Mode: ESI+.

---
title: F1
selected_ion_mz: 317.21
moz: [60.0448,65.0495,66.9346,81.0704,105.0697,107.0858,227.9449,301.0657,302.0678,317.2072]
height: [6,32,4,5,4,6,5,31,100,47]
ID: Fragments with one fitting formula: 107.0858 C8H11+, 81.0704 C6H9+, 60.0448 C2H6NO+. Retention 4.4 min.

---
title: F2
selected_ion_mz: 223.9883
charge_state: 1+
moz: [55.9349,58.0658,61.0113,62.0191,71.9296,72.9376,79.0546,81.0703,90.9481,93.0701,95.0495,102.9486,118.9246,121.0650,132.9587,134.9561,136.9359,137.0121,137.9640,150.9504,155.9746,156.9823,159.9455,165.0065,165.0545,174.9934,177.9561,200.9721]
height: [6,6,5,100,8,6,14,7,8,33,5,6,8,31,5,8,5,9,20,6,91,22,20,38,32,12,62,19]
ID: Probably not a sample metabolite as such: iron adduct ion, FeC7H8N2O3+. Confidence 0.94. Retention 4.4 min.

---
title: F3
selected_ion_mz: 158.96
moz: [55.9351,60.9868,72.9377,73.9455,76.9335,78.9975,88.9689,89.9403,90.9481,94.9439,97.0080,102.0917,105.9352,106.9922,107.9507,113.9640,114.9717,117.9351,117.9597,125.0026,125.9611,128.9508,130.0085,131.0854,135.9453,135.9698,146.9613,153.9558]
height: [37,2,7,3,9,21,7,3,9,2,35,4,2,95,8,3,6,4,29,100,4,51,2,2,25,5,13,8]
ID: Probably not a sample metabolite as such: calcium adduct ion, CaC4H2NO2Na+. Confidence 0.69. Retention 4.4 min.

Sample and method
Sample origin: Euphorbiaceae
Mass spectrometer: Q-Exactive Plus
Preparation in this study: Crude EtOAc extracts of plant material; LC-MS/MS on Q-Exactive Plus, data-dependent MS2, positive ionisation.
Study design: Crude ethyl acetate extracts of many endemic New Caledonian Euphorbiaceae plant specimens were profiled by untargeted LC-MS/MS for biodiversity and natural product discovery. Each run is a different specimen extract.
Method: Q-Exactive Plus, ddMS2, positive mode
Extract: ethyl acetate
Setting: New Caledonia
Material: plant crude extract
Project: New Caledonian Euphorbiaceae part2
